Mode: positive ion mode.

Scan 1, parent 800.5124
intense [40-100%]:
148.0027, 502.2565, 520.2738 [C26H44NNaO6P+]
moderate [10-40%]:
484.2530 [C26H40NNaO4P+], 521.2749, 800.5007, 538.2849 [C26H46NNaO7P+], 149.0061
faint [0-10%]:
503.2547, 164.0071 [C2H8NNaO4P+], 745.4699 [C41H71NaO8P+], 675.4733, 184.0767 [C12H10NO+], 485.2512, 539.2919, 504.2685, 150.0037, 796.6362, 351.1314, 504.2260, 782.4964, 222.9786
Call: A weak lead: PC 36:6, C44H76NO8P, [M+Na]+. This ion alone may not settle the call. Estimated probability 0.50. Elutes at 13.2 min.

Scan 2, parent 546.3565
intense [40-100%]:
487.2864, 146.9823, 104.1072 [C5H14NO+], 341.3060 [C21H41O3+]
moderate [10-40%]:
488.2864, 485.2726, 375.1710, 184.0742, 339.2870, 546.3582 [C26H54NNaO7P+ (precursor)], 176.9932, 489.2869
faint [0-10%]:
320.1196 [C11H24NNaO6P+], 105.1076, 342.3119, 487.1804, 461.2633 [C21H43NaO7P+], 121.0688, 109.1001, 267.2726, 454.2280, 112.9619
Call: Ion formula C26H54NNaO7P+; adduct and structure open. Likely class: Glycerophospholipids. Estimated probability 1.00. Elutes at 8.1 min.

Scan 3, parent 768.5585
intense [40-100%]:
184.0738
moderate [10-40%]:
627.5399 [C41H71O4+], 341.3049 [C21H41O3+], 337.2705 [C21H37O3+], 146.9834 [C4H4O4P+], 413.2735, 625.5214
faint [0-10%]:
121.1040, 193.0508 [C10H9O4+], 436.2857, 302.1388, 377.2687 [C23H37O4+], 219.1371 [C14H19O2+], 257.2473 [C16H33O2+], 628.5496, 81.0706 [C6H9+], 91.0525 [C7H7+], 721.4843, 247.0817, 414.2970, 626.5221
Call: Ion formula probably C43H79NO8P+. Likely class: Glycerophospholipids. Estimated probability 0.88. Elutes at 8.4 min.

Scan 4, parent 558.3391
intense [40-100%]:
126.0205 [C2H8NO3S+], 161.1312 [C12H17+], 159.1142, 377.2806 [C27H37O+], 269.1862, 253.1911, 504.3081 [C29H46NO4S+], 379.2928, 199.1445, 502.2953, 211.1452, 367.2950 [C26H39O+], 395.2901 [C27H39O2+], 173.1293, 175.1462 [C13H19+]
moderate [10-40%]:
145.0991, 135.1154 [C10H15+], 213.1622 [C16H21+], 187.1465 [C14H19+], 503.2965, 349.2873 [C26H37+], 185.1284
Call: C29H52NO7S+; most likely C29H51NO7S as [M+H]+. No structure assigned. Likely class: Steroids and steroid derivatives. Estimated probability 0.86. Elutes at 4.8 min.
Candidates for C29H51NO7S [M+H]+, with the chance of each: 0.08 CC(CCCC(C)C1CCC2C3C(O)CC4CC(O)CC(O)C4(C)C3CCC12C)C(=O)NCCS(=O)(=O)O | 0.04 CC(CCCC(C)C1CCC2C3C(O)CC4CC(O)CCC4(C)C3CC(O)C12C)C(=O)NCCS(=O)(=O)O | 0.88 none of these

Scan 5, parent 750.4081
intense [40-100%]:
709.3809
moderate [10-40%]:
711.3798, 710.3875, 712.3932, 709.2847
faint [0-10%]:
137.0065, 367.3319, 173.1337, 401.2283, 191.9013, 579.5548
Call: Tentative formulas, best first: C39H60NO13+ (82% of fragment height). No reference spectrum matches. Elutes at 10.5 min.

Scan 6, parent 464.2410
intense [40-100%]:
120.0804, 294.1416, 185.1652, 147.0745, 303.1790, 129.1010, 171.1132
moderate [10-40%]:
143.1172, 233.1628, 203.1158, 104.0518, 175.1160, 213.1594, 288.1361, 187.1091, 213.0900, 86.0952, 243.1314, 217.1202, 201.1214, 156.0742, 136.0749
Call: Fragments with one fitting formula: 147.0745 C5H11N2O3+, 86.0952 C5H12N+. Often a marker: 86.0952 (leucine or isoleucine immonium); isomers are possible. Formula: undetermined. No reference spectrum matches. Elutes at 2.9 min.

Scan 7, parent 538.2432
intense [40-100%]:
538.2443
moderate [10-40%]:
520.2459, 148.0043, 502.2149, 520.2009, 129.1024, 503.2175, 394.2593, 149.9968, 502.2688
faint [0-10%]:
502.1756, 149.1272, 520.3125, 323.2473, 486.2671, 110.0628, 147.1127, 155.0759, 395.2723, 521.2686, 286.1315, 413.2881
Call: Precursor loses HCl to 502.2688. Formula: undetermined. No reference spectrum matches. Elutes at 5.0 min.

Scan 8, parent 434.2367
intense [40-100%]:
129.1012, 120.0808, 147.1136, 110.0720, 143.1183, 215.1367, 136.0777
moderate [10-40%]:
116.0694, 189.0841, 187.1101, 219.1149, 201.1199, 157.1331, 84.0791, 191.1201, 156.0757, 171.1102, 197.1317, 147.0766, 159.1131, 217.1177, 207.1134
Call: Fragments with one fitting formula: 116.0694 C5H10NO2+, 84.0791 C5H10N+. Often a marker: 84.0791 (lysine or pipecolate immonium); isomers are possible. Formula: undetermined. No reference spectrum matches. Elutes at 3.6 min.

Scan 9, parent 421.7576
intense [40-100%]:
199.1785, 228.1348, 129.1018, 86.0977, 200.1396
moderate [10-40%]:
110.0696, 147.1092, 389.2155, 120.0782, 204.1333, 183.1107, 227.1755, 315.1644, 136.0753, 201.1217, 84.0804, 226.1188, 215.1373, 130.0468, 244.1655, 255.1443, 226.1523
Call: Fragments with one fitting formula: 86.0977 C5H12N+, 84.0804 C5H10N+. Often a marker: 86.0977 (leucine or isoleucine immonium), 84.0804 (lysine or pipecolate immonium); isomers are possible. Formula: undetermined. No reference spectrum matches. Elutes at 3.8 min.

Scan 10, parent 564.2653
intense [40-100%]:
279.1305, 185.0937, 217.0829
moderate [10-40%]:
86.0979 [C5H12N+], 171.1116, 120.0794, 143.1163, 199.1803 [C11H23N2O+], 129.1022 [C6H13N2O+], 215.1410, 201.1209, 187.1087, 187.0752 [C12H11O2+], 235.1086, 136.0758 [C8H10NO+], 159.0921 [C10H11N2+], 231.1002, 245.0785, 244.1315, 243.1356, 266.1527, 130.0645
Call: Ion formula probably C24H39N5NaO9+. This ion alone may not settle the call. Estimated probability 0.87. Elutes at 3.3 min.

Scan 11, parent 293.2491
intense [40-100%]:
95.0860 [C7H11+], 81.0698 [C6H9+]
moderate [10-40%]:
109.1035, 91.0557 [C7H7+], 93.0700 [C7H9+], 107.0868 [C8H11+], 131.0856 [C10H11+], 121.1013 [C9H13+], 145.1023 [C11H13+], 119.0809, 173.1361, 134.1067
faint [0-10%]:
105.0669, 77.0399 [C6H5+], 159.1174 [C12H15+], 187.1482, 67.0548 [C5H7+], 80.0585, 147.0760, 97.1020 [C7H13+], 176.1479, 96.0904
Call: C19H33O2+; most likely C19H32O2 as [M+H]+. No structure assigned. Estimated probability 0.79. Elutes at 8.9 min.

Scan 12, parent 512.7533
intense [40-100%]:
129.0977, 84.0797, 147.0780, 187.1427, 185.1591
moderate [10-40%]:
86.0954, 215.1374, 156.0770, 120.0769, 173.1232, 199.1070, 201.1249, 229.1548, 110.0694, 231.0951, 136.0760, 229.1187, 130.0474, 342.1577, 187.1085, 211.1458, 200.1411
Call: Fragments with one fitting formula: 86.0954 C5H12N+, 84.0797 C5H10N+. Often a marker: 86.0954 (leucine or isoleucine immonium), 84.0797 (lysine or pipecolate immonium); isomers are possible. Formula: undetermined. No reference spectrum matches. Elutes at 3.7 min.

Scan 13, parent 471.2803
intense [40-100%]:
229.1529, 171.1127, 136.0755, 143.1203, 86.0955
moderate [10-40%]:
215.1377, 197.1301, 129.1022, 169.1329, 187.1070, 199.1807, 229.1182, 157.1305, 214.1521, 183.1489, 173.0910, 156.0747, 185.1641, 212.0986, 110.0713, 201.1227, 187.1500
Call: Fragments with one fitting formula: 86.0955 C5H12N+. Often a marker: 86.0955 (leucine or isoleucine immonium); isomers are possible. Formula: undetermined. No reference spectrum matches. Elutes at 3.4 min.

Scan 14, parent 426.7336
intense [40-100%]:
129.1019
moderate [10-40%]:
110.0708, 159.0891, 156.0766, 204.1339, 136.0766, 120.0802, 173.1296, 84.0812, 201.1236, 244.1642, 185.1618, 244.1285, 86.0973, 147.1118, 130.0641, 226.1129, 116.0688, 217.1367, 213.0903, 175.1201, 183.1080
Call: Fragments with one fitting formula: 116.0688 C5H10NO2+, 86.0973 C5H12N+, 84.0812 C5H10N+. Often a marker: 84.0812 (lysine or pipecolate immonium); isomers are possible. Formula: undetermined. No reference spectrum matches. Elutes at 4.0 min.

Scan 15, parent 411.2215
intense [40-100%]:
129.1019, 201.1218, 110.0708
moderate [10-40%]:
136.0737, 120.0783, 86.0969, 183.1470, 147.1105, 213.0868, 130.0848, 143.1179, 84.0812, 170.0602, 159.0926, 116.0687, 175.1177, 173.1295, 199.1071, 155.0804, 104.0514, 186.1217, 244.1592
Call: Fragments with one fitting formula: 116.0687 C5H10NO2+, 86.0969 C5H12N+, 84.0812 C5H10N+. Often a marker: 86.0969 (leucine or isoleucine immonium), 84.0812 (lysine or pipecolate immonium); isomers are possible. Formula: undetermined. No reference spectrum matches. Elutes at 4.0 min.

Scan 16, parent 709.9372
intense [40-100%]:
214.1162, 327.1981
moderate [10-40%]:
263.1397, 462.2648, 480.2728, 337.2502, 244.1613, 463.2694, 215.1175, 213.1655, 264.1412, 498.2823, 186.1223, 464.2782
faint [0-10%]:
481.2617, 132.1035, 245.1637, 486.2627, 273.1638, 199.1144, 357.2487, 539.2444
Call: Fragments with one fitting formula: 132.1035 C6H14NO2+. Formula: undetermined. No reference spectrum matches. Elutes at 4.5 min.

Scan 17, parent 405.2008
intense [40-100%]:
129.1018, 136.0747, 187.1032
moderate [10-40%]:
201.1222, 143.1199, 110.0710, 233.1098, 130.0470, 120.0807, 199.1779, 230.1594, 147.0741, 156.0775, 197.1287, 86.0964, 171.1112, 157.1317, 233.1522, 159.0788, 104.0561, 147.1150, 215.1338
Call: Fragments with one fitting formula: 86.0964 C5H12N+. Often a marker: 86.0964 (leucine or isoleucine immonium); isomers are possible. Formula: undetermined. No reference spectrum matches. Elutes at 2.8 min.

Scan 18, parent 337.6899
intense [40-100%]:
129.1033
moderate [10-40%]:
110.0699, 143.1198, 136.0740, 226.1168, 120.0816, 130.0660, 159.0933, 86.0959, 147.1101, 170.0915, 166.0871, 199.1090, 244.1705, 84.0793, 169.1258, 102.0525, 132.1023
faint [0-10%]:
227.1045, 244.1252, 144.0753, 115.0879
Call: Fragments with one fitting formula: 115.0879 C5H11N2O+, 86.0959 C5H12N+, 84.0793 C5H10N+. Often a marker: 86.0959 (leucine or isoleucine immonium); isomers are possible. Formula: undetermined. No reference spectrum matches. Elutes at 3.5 min.

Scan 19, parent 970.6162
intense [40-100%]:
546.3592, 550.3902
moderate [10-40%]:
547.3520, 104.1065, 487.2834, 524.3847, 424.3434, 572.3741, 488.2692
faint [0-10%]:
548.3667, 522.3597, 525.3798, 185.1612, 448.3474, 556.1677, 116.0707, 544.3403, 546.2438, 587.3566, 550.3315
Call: Fragments with one fitting formula: 116.0707 C5H10NO2+, 104.1065 C5H14NO+. Often a marker: 104.1065 (choline); isomers are possible. Formula: undetermined. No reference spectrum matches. Elutes at 7.5 min.

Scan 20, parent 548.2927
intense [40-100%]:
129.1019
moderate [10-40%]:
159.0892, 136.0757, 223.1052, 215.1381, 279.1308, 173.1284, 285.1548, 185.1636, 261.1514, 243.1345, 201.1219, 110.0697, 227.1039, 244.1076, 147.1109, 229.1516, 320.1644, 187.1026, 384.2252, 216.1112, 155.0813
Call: Fragments with one fitting formula: 147.1109 C6H15N2O2+. Formula: undetermined. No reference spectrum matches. Elutes at 3.9 min.

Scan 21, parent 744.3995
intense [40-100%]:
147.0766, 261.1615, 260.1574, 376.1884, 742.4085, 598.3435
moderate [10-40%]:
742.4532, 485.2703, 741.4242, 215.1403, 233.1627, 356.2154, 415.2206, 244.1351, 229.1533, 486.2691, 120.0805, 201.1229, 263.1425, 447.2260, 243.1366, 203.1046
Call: Precursor loses C6H10O4 to 598.3435. Formula: undetermined. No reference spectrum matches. Elutes at 4.0 min.

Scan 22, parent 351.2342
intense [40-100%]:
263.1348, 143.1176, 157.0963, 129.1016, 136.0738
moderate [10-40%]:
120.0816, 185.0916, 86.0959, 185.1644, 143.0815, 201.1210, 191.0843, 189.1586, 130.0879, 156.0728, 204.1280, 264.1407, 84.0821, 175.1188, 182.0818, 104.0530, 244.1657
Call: Fragments with one fitting formula: 130.0879 C6H12NO2+, 86.0959 C5H12N+, 84.0821 C5H10N+. Often a marker: 86.0959 (leucine or isoleucine immonium); isomers are possible. Formula: undetermined. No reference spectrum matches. Elutes at 3.0 min.

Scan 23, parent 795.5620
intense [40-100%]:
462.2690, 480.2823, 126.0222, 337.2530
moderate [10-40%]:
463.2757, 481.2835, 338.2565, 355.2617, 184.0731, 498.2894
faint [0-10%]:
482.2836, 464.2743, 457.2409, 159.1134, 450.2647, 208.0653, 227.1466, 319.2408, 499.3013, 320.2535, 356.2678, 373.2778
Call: Ion formula probably C44H80N2O8P+. This ion alone may not settle the call. Elutes at 9.9 min.

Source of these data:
Organism: Mus musculus
MS platform: maXis
Method: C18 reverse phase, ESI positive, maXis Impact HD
Extract: methanol-water (7:3)
Health: healthy
Background: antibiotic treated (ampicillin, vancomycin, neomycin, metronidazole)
Treatment: gavage of phenylalanocholic, leucocholic and tyrosocholic acid mix
Material: duodenum
Data set: Antibiotic Mice All Tissue
Keywords: Antibiotics, Bile Acids, Mice tissue
MassIVE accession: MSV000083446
